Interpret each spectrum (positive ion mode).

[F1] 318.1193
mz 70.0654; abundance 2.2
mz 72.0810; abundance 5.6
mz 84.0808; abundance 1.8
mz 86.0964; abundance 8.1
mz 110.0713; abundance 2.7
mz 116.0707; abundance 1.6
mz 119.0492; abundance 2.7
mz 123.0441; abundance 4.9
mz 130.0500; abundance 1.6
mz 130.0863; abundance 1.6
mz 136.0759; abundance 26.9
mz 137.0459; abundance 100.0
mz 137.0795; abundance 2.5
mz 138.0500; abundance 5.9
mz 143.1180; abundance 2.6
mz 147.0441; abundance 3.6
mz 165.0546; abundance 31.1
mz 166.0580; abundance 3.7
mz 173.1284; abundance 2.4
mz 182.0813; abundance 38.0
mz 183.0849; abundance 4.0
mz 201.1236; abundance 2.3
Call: Low-mass fragments fit 86.0964 C5H12N+, 72.0810 C4H10N+. Observed at 0.4 min.

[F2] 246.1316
mz 69.0702; abundance 3.2
mz 70.0654; abundance 4.1; ann C4H8N+ loss of C7H12O5
mz 72.0810; abundance 20.8; ann C4H10N+ loss of C7H10O5
mz 84.0444; abundance 5.5; ann C4H6NO+ loss of C7H14O4
mz 86.0964; abundance 100.0; ann C5H12N+ loss of C6H8O5
mz 87.0314; abundance 4.1
mz 87.0996; abundance 4.4
mz 99.0440; abundance 3.4
mz 113.0345; abundance 3.2
mz 116.0706; abundance 6.1; ann C5H10NO2+ loss of C6H10O3
mz 118.0863; abundance 5.1; ann C5H12NO2+ loss of C6H8O3
mz 129.1023; abundance 3.4
mz 131.0578; abundance 9.9
mz 148.0604; abundance 3.7
mz 182.1176; abundance 11.3; ann C10H16NO2+ loss of CH2O2 + H2O
mz 200.1283; abundance 40.2; ann C10H18NO3+ loss of CH2O2
mz 201.1321; abundance 5.5
mz 218.1386; abundance 5.4; ann C10H20NO4+ loss of CO
mz 227.1025; abundance 3.3
mz 228.1230; abundance 21.8; ann C11H18NO4+ loss of H2O
mz 229.1261; abundance 3.5
mz 246.1331; abundance 13.5; ann C11H20NO5+ (precursor)
Call: Likely formula C11H19NO5 ([M+H]+, ion C11H20NO5+). Class: Carboxylic acids and derivatives. Confidence 0.86. Observed at 0.5 min.

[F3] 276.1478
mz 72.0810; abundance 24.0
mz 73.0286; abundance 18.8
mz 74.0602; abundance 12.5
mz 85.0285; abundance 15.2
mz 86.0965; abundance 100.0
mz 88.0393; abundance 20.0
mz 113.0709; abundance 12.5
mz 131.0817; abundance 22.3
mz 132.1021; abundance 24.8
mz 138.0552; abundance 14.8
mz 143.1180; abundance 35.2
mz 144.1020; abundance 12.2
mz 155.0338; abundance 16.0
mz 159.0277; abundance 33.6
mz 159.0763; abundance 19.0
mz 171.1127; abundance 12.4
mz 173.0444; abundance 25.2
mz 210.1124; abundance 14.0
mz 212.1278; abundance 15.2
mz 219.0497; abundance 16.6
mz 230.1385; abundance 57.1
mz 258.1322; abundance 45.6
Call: Low-mass fragments fit 113.0709 C5H9N2O+, 88.0393 C3H6NO2+, 86.0965 C5H12N+, 85.0285 C4H5O2+, 74.0602 C3H8NO+, 73.0286 C3H5O2+, 72.0810 C4H10N+. Possible markers: 86.0965 (leucine or isoleucine immonium). Observed at 0.5 min.

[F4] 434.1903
mz 70.0654; abundance 9.4; ann C4H8N+
mz 72.0810; abundance 23.3; ann C4H10N+
mz 86.0964; abundance 6.0; ann C5H12N+
mz 112.0394; abundance 5.1; ann C5H6NO2+
mz 112.1121; abundance 4.5; ann C7H14N+
mz 127.0867; abundance 15.1; ann C6H11N2O+
mz 137.0460; abundance 33.1
mz 151.0867; abundance 3.7; ann C8H11N2O+
mz 159.0586; abundance 3.8; ann C6H11N2OS+
mz 169.0971; abundance 45.1; ann C8H13N2O2+
mz 170.1011; abundance 3.6
mz 183.1129; abundance 4.9; ann C9H15N2O2+
mz 201.0694; abundance 25.1
mz 235.0567; abundance 4.5
mz 240.1699; abundance 4.9; ann C12H22N3O2+ loss of C5H10N2O2S2
mz 257.1970; abundance 4.7; ann C12H25N4O2+ loss of C5H7NO2S2
mz 272.1420; abundance 4.3; ann C12H22N3O2S+ loss of C5H10N2O2S
mz 306.1298; abundance 5.3; ann C12H24N3O2S2+ loss of C5H8N2O2
mz 323.1565; abundance 11.9; ann C12H27N4O2S2+ loss of C5H5NO2
mz 392.1786; abundance 4.6; ann C15H30N5O3S2+ loss of C2H2O
mz 416.1781; abundance 7.1; ann C17H30N5O3S2+ loss of H2O
mz 434.1890; abundance 100.0; ann C17H32N5O4S2+ (precursor)
Call: Likely formula C17H31N5O4S2 ([M+H]+, ion C17H32N5O4S2+). This scan alone may not settle the call. Confidence 0.81. Observed at 0.5 min.

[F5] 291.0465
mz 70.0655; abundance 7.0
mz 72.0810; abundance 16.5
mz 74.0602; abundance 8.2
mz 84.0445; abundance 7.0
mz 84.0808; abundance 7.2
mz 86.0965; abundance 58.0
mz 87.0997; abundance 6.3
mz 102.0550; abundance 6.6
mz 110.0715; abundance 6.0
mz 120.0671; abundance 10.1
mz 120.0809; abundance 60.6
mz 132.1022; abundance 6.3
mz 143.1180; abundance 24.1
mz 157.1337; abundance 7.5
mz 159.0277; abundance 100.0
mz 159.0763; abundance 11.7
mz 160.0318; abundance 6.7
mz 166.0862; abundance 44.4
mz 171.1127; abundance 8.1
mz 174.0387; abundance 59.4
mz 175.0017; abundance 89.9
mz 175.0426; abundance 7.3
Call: Low-mass fragments fit 102.0550 C4H8NO2+, 86.0965 C5H12N+, 84.0808 C5H10N+, 84.0445 C4H6NO+, 74.0602 C3H8NO+, 72.0810 C4H10N+, 70.0655 C4H8N+. Possible markers: 86.0965 (leucine or isoleucine immonium). Observed at 0.5 min.

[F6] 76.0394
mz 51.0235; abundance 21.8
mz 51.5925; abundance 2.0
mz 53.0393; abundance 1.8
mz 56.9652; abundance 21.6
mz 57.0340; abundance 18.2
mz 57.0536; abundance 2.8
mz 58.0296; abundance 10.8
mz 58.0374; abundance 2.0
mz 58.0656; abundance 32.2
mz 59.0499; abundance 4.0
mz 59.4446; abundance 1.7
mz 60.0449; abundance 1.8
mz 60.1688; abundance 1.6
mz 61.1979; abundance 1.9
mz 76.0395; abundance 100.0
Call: Composition C2H6NO2+; not identified further. May be an in-source fragment. Observed at 0.5 min.

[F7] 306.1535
mz 60.0812; abundance 9.2; ann C3H10N+
mz 70.0654; abundance 8.9; ann C4H8N+
mz 72.0810; abundance 8.4; ann C4H10N+
mz 74.0603; abundance 6.6; ann C3H8NO+
mz 84.0808; abundance 5.9; ann C5H10N+
mz 86.0965; abundance 15.3; ann C5H12N+
mz 111.0441; abundance 52.6; ann C6H7O2+ loss of C7H17NO5
mz 122.0713; abundance 5.4
mz 155.0338; abundance 9.1; ann C7H7O4+ loss of C6H17NO3
mz 157.0133; abundance 7.5; ann C6H5O5+ loss of C7H19NO2
mz 157.0495; abundance 7.2; ann C7H9O4+ loss of C6H15NO3
mz 159.0764; abundance 5.5
mz 164.0820; abundance 12.0
mz 175.0227; abundance 8.1; ann C6H7O6+ loss of C7H17NO
mz 183.0290; abundance 25.0
mz 185.0452; abundance 7.0
mz 185.0810; abundance 36.8; ann C9H13O4+ loss of C4H11NO3
mz 229.0705; abundance 91.8; ann C10H13O6+ loss of C3H11NO
mz 230.0739; abundance 10.8
mz 237.0872; abundance 7.1
mz 247.0815; abundance 6.3; ann C10H15O7+ loss of C3H9N
mz 306.1538; abundance 100.0; ann C13H24NO7+ (precursor)
Call: Best ion formula, uncertain: C13H24NO7+. This scan alone may not settle the call. Confidence 0.78. Observed at 0.6 min.

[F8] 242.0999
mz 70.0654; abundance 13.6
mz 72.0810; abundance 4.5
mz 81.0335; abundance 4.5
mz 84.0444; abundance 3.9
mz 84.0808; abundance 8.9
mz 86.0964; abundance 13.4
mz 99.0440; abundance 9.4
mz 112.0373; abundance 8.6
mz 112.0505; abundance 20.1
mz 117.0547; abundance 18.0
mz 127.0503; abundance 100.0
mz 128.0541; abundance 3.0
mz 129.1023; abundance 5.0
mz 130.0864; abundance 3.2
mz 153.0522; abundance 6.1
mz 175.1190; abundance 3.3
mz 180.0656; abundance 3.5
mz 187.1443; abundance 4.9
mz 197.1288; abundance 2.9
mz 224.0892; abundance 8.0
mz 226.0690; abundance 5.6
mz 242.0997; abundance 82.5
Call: Composition C9H17NNaO5+; not identified further. Observed at 0.6 min.

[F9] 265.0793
mz 70.0654; abundance 15.5; ann C4H8N+ loss of C6H6NNaO5
mz 72.0810; abundance 9.4; ann C4H10N+ loss of C6H4NNaO5
mz 84.0808; abundance 9.6; ann C5H10N+ loss of C5H4NNaO5
mz 86.0965; abundance 47.2; ann C5H12N+ loss of C5H2NNaO5
mz 120.0446; abundance 40.0; ann C7H6NO+ loss of C3H8NNaO4
mz 120.0809; abundance 89.6; ann C8H10N+ loss of C2H4NNaO5
mz 122.0714; abundance 100.0
mz 129.1023; abundance 7.9; ann C6H13N2O+ loss of C4HNaO4
mz 139.0368; abundance 7.6; ann C5H8NaO3+ loss of C5H6N2O2
mz 144.0479; abundance 22.9
mz 146.0635; abundance 15.3
mz 149.0323; abundance 90.7; ann C5H6N2NaO2+ loss of C5H8O3
mz 150.0774; abundance 78.9
mz 176.0157; abundance 8.5
mz 182.1174; abundance 10.5
mz 200.1284; abundance 40.5
mz 201.1319; abundance 11.8
mz 218.1387; abundance 11.6
mz 228.1228; abundance 25.6
mz 246.1334; abundance 35.3
mz 247.1364; abundance 9.7
mz 265.0789; abundance 95.3; ann C10H14N2NaO5+ (precursor)
Call: [M+Na]+ of C10H14N2O5; best candidate, uncertain: Thymidine, Cc1cn(C2CC(O)C(CO)O2)c(=O)[nH]c1=O. Class: Pyrimidine nucleosides. Confidence 0.56. Observed at 0.6 min.
Candidates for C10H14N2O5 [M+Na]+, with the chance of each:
Thymidine, Cc1cn(C2CC(O)C(CO)O2)c(=O)[nH]c1=O 0.56
CC=C1C(=O)NC(=O)N1C1CC(O)C(CO)O1 0.05
not listed 0.39

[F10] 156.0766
mz 56.9659; abundance 1.5
mz 70.0654; abundance 11.3; ann C4H8N+ loss of C2H2N2O2
mz 72.0810; abundance 3.8
mz 78.9970; abundance 1.7
mz 81.0701; abundance 2.9
mz 83.0604; abundance 2.9
mz 84.0807; abundance 4.0
mz 86.0965; abundance 12.8
mz 93.0447; abundance 2.4
mz 95.0603; abundance 6.7; ann C5H7N2+ loss of CH3NO2
mz 97.0076; abundance 11.8
mz 97.0647; abundance 1.7
mz 106.9920; abundance 13.2
mz 109.0650; abundance 2.5
mz 110.0714; abundance 100.0; ann C5H8N3+ histidine immonium
mz 111.0747; abundance 7.7
mz 112.0757; abundance 10.3
mz 112.1121; abundance 3.6
mz 116.0706; abundance 4.5; ann C5H10NO2+ loss of CN2
mz 125.0026; abundance 35.6
mz 132.9783; abundance 1.6
mz 156.0755; abundance 16.3; ann C6H10N3O2+ (precursor)
Call: Likely histidine, NC(Cc1c[nH]cn1)C(=O)O (C6H9N3O2, [M+H]+). Class: Carboxylic acids and derivatives. Confidence 0.77. Observed at 0.6 min.
Candidates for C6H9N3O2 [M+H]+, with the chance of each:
histidine, NC(Cc1c[nH]cn1)C(=O)O 0.77
not listed 0.23

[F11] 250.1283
mz 70.0654; abundance 7.6; ann C4H8N+ loss of C6H12O6
mz 72.0810; abundance 21.0; ann C4H10N+ loss of C6H10O6
mz 84.0809; abundance 6.6; ann C5H10N+ loss of C5H10O6
mz 86.0965; abundance 21.0; ann C5H12N+ loss of C5H8O6
mz 110.0713; abundance 3.9
mz 116.0720; abundance 2.7
mz 126.0220; abundance 11.3
mz 129.1024; abundance 3.7
mz 130.0866; abundance 3.4
mz 137.0460; abundance 100.0; ann C7H7NO2+•
mz 138.0503; abundance 4.5
mz 168.1043; abundance 4.9
mz 178.0539; abundance 3.1
mz 186.1125; abundance 19.5; ann C9H16NO3+ loss of CH2O2 + H2O
mz 204.1230; abundance 6.8; ann C9H18NO4+ loss of CH2O2
mz 214.1074; abundance 13.1; ann C10H16NO4+ loss of 2 H2O
mz 216.0869; abundance 3.8
mz 222.0436; abundance 7.6
mz 232.1177; abundance 18.8; ann C10H18NO5+ loss of H2O
mz 233.1212; abundance 2.7
mz 234.0997; abundance 2.7
mz 240.0535; abundance 3.0
Call: Likely formula C10H19NO6 ([M+H]+, ion C10H20NO6+). Confidence 0.89. Observed at 0.7 min.
Candidates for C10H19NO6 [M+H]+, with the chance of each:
CC(C)C(NCC(=O)C(O)C(O)CO)C(=O)O 0.08
Conagenin, CC(O)C(C)C(O)C(=O)NC(C)(CO)C(=O)O 0.05
not listed 0.87

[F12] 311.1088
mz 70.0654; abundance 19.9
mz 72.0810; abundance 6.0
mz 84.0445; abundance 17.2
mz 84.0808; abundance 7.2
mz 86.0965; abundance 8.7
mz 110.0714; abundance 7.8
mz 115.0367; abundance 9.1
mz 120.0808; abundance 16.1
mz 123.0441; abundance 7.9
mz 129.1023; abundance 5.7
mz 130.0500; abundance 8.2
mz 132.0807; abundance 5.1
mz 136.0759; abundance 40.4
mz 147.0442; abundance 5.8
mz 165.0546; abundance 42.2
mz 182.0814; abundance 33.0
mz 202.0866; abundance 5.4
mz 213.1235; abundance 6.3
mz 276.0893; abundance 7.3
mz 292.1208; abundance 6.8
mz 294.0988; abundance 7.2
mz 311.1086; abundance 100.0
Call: Low-mass fragments fit 130.0500 C5H8NO3+, 86.0965 C5H12N+, 84.0808 C5H10N+, 84.0445 C4H6NO+, 72.0810 C4H10N+, 70.0654 C4H8N+. Possible markers: 86.0965 (leucine or isoleucine immonium), 84.0808 (lysine or pipecolate immonium), 84.0445 (glutamate or glutamine fragment). Observed at 0.7 min.

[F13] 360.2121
mz 70.0654; abundance 11.1; ann C4H8N+
mz 72.0810; abundance 26.4; ann C4H10N+
mz 84.0444; abundance 4.0; ann C4H6NO+
mz 84.0808; abundance 3.9
mz 86.0965; abundance 100.0; ann C5H12N+
mz 87.0997; abundance 4.2
mz 102.0550; abundance 4.7; ann C4H8NO2+
mz 129.1023; abundance 3.6
mz 130.0500; abundance 3.6
mz 140.0685; abundance 7.6
mz 148.0605; abundance 8.7; ann C5H10NO4+
mz 185.1649; abundance 34.3; ann C10H21N2O+ loss of C6H9NO5
mz 186.1683; abundance 4.6
mz 187.1446; abundance 3.9
mz 199.1810; abundance 4.9; ann C11H23N2O+ loss of C5H7NO5
mz 200.1313; abundance 3.9
mz 213.1597; abundance 14.9; ann C11H21N2O2+ loss of C5H9NO4
mz 215.1389; abundance 11.2; ann C10H19N2O3+ loss of C6H11NO3
mz 231.0976; abundance 4.0
mz 243.1338; abundance 7.6; ann C11H19N2O4+ loss of C5H11NO2
mz 247.1284; abundance 4.9; ann C10H19N2O5+ loss of C6H11NO
mz 307.1643; abundance 4.0; ann C16H23N2O4+ loss of 2 H2O + NH3
Call: Tentatively Leu-Val-Glu, CC(C)CC(N)C(=O)NC(C(=O)NC(CCC(=O)O)C(=O)O)C(C)C or a related isomer (C16H29N3O6, [M+H]+). Class: Polypeptides. Confidence 0.51. Observed at 0.7 min.
Candidates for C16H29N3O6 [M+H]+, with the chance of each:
Leu-Val-Glu, CC(C)CC(N)C(=O)NC(C(=O)NC(CCC(=O)O)C(=O)O)C(C)C 0.08
Val-Leu-Glu, CC(C)CC(NC(=O)C(N)C(C)C)C(=O)NC(CCC(=O)O)C(=O)O 0.06
not listed 0.86

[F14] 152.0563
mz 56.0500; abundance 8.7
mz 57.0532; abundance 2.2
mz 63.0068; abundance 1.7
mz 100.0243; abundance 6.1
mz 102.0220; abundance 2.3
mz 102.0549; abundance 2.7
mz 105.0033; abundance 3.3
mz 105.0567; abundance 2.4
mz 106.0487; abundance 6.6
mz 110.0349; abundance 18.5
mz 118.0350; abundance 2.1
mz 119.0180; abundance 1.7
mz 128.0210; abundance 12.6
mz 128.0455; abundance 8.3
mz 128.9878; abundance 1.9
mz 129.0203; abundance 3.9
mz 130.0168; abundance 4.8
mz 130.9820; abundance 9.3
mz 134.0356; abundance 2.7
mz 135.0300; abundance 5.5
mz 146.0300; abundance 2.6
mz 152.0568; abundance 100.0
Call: Composition C5H6N5O+; not identified further. Observed at 0.7 min.

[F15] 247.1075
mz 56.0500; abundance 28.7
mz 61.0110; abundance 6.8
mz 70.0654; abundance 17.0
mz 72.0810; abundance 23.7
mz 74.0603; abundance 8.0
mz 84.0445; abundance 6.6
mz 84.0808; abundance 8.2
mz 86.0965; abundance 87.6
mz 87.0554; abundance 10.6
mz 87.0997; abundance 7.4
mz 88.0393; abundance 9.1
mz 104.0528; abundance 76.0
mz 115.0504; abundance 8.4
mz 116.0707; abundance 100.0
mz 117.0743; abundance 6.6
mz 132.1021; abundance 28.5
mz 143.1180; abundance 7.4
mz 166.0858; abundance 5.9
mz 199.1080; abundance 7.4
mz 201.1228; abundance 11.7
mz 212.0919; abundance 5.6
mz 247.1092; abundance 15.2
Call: Low-mass fragments fit 88.0393 C3H6NO2+, 87.0554 C3H7N2O+, 84.0808 C5H10N+, 84.0445 C4H6NO+, 74.0603 C3H8NO+, 72.0810 C4H10N+, 70.0654 C4H8N+, 56.0500 C3H6N+. Possible markers: 70.0654 (proline immonium). Observed at 0.7 min.

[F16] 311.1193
mz 70.0654; abundance 73.9; ann C4H8N+
mz 72.0811; abundance 20.2; ann C4H10N+
mz 84.0445; abundance 44.0; ann C4H6NO+
mz 84.0808; abundance 29.5; ann C5H10N+
mz 86.0965; abundance 37.9; ann C5H12N+
mz 110.0715; abundance 25.5
mz 116.0711; abundance 17.9; ann C5H10NO2+ loss of C7H10NNaO4
mz 120.0809; abundance 42.3; ann C8H10N+ loss of C4H10NNaO6
mz 123.0440; abundance 20.9; ann C7H7O2+ loss of C5H13N2NaO4
mz 130.0500; abundance 22.7; ann C5H8NO3+ loss of C7H12NNaO3
mz 136.0759; abundance 91.7; ann C8H10NO+ loss of C4H10NNaO5
mz 165.0547; abundance 100.0; ann C9H9O3+ loss of C3H11N2NaO3
mz 169.1358; abundance 19.2
mz 177.1025; abundance 20.3; ann C10H13N2O+ loss of C2H7NaO5
mz 182.0813; abundance 76.4; ann C9H12NO3+ loss of C3H8NNaO3
mz 199.0690; abundance 27.4; ann C6H12N2NaO4+ loss of C6H8O2
mz 215.1389; abundance 29.0; ann C10H19N2O3+ loss of C2HNaO3
mz 266.1495; abundance 19.7
mz 274.0925; abundance 17.6
mz 276.0892; abundance 35.7
mz 294.0988; abundance 26.6
mz 311.1161; abundance 45.6
Call: Best ion formula, uncertain: C12H20N2NaO6+. Another ion of the same compound would help confirm this. Confidence 0.57. Observed at 0.7 min.

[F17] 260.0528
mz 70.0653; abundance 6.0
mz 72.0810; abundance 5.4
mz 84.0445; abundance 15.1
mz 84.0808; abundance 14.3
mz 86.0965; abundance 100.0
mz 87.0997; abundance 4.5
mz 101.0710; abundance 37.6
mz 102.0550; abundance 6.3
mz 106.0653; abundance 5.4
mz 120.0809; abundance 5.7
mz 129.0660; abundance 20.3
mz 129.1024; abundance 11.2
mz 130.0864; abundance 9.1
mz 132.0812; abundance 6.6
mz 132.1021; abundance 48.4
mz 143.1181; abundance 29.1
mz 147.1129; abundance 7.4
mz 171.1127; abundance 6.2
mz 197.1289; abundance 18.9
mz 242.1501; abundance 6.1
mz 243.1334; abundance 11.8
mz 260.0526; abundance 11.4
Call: Low-mass fragments fit 132.0812 C9H10N+, 120.0809 C8H10N+, 106.0653 C7H8N+, 102.0550 C4H8NO2+, 101.0710 C4H9N2O+, 84.0445 C4H6NO+, 72.0810 C4H10N+, 70.0653 C4H8N+. Possible markers: 84.0445 (glutamate or glutamine fragment). Observed at 0.8 min.

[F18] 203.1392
mz 60.0448; abundance 9.3; ann C2H6NO+ loss of C7H13NO2
mz 82.0652; abundance 17.2; ann C5H8N+ loss of C4H11NO3
mz 84.0445; abundance 24.5; ann C4H6NO+ loss of C5H13NO2
mz 84.0808; abundance 7.9; ann C5H10N+ loss of C4H9NO3
mz 86.0965; abundance 94.1; ann C5H12N+ loss of C4H7NO3
mz 96.0442; abundance 10.5; ann C5H6NO+ loss of C4H13NO2
mz 98.0601; abundance 12.2; ann C5H8NO+ loss of C4H11NO2
mz 116.0706; abundance 11.1; ann C5H10NO2+ loss of C4H9NO
mz 120.0809; abundance 24.0; ann C8H10N+ loss of CH9NO3
mz 126.0551; abundance 60.8; ann C6H8NO2+ loss of C3H11NO
mz 130.0865; abundance 7.7; ann C6H12NO2+ loss of C3H7NO
mz 132.0115; abundance 6.4
mz 132.1021; abundance 62.8; ann C6H14NO2+ loss of C3H5NO
mz 138.0551; abundance 100.0
mz 140.0530; abundance 14.1
mz 144.0656; abundance 38.9; ann C6H10NO3+ loss of C3H9N
mz 157.0761; abundance 11.4
mz 157.1335; abundance 9.9; ann C8H17N2O+ loss of CH2O2
mz 168.0654; abundance 13.5
mz 186.0584; abundance 43.5
mz 186.0762; abundance 11.8
mz 199.9902; abundance 9.5
Call: Likely formula C9H18N2O3 ([M+H]+, ion C9H19N2O3+). Class: Carboxylic acids and derivatives. Confidence 0.98. Observed at 0.8 min.
Candidates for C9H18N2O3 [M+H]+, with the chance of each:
Ala-Ile, CCC(C)C(NC(=O)C(C)N)C(=O)O 0.07
Ala-Leu, CC(C)CC(NC(=O)C(C)N)C(=O)O 0.06
not listed 0.87

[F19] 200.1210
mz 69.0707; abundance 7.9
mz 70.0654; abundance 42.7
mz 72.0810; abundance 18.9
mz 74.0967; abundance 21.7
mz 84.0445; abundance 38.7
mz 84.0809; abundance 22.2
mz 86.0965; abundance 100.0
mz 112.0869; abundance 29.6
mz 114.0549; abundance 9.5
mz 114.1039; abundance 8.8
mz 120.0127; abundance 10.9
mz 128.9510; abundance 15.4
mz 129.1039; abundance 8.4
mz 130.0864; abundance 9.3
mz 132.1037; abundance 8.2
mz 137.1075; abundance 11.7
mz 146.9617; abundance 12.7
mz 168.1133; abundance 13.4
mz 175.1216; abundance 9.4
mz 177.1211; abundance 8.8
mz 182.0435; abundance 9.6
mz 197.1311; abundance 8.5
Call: Low-mass fragments fit 137.1075 C8H13N2+, 86.0965 C5H12N+, 84.0809 C5H10N+, 74.0967 C4H12N+, 72.0810 C4H10N+, 70.0654 C4H8N+, 69.0707 C5H9+. Possible markers: 86.0965 (leucine or isoleucine immonium), 84.0809 (lysine or pipecolate immonium), 70.0654 (proline immonium). Observed at 0.8 min.

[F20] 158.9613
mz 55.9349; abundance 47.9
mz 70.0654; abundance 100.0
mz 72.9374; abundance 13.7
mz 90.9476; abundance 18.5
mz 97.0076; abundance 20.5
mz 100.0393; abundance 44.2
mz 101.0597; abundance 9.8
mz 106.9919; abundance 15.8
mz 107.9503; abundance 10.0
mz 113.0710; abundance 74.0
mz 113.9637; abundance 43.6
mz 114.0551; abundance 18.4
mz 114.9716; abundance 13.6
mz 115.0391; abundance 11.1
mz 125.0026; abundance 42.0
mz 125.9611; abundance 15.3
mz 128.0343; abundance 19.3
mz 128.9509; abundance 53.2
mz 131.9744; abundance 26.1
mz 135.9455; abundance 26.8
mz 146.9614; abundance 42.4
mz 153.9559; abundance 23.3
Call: Reads as iron adduct ion (FeC3H5NO3+). Confidence 0.97. Observed at 0.8 min.

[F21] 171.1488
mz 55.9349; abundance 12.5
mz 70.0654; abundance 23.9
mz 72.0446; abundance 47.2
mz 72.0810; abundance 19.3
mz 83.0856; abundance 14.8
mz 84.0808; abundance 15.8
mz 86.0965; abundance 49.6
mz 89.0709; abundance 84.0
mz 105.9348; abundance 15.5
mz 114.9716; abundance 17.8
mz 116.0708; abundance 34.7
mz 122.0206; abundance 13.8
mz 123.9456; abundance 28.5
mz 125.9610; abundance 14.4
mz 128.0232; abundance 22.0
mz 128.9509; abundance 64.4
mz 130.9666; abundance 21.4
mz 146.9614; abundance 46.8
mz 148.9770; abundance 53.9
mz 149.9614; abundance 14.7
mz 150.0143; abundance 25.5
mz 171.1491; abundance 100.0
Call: Likely formula C9H18N2O ([M+H]+, ion C9H19N2O+). Much of the strong signal is not assigned to this ion. Observed at 0.8 min.

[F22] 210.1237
mz 57.0706; abundance 4.7; ann C4H9+ loss of C6H7N3O2
mz 69.0702; abundance 15.9; ann C5H9+ loss of C5H7N3O2
mz 70.0654; abundance 29.8; ann C4H8N+ loss of C6H8N2O2
mz 72.0813; abundance 4.7; ann C4H10N+ loss of C6H6N2O2
mz 84.0809; abundance 12.6; ann C5H10N+ loss of C5H6N2O2
mz 86.0964; abundance 20.7; ann C5H12N+ loss of C5H4N2O2
mz 99.0924; abundance 4.9; ann C5H11N2+ loss of C5H5NO2
mz 103.0549; abundance 2.8
mz 110.0712; abundance 10.4; ann C5H8N3+ loss of C5H8O2
mz 116.0717; abundance 2.8
mz 120.0809; abundance 100.0; ann C8H10N+ loss of C2H6N2O2
mz 121.0845; abundance 11.8
mz 126.0222; abundance 27.7
mz 149.0616; abundance 5.2
mz 150.0565; abundance 5.2
mz 167.0703; abundance 12.5
mz 175.1188; abundance 22.5
mz 181.0886; abundance 5.9
mz 182.0692; abundance 4.6
mz 192.1044; abundance 7.0
mz 193.1361; abundance 4.7
mz 194.1179; abundance 9.7
Call: Best ion formula, uncertain: C10H16N3O2+. The call may need more than this one scan. Confidence 0.52. Observed at 0.8 min.

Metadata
Sample origin: Mus musculus
Mass spectrometer: Q-Exactive
Preparation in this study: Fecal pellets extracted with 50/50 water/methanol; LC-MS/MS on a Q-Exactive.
Setting: On counter
Genotype: LDLR knockout
Material: feces
Time: collection 3
Extract: 50/50 water/methanol
Dose: 8 weeks
Treatment: room air control
Latitude and longitude as deposited: 32.84 N, 117.26 W
Cage: 3
Medium: high-fat diet
Data set: Mouse Fecal Metabolites
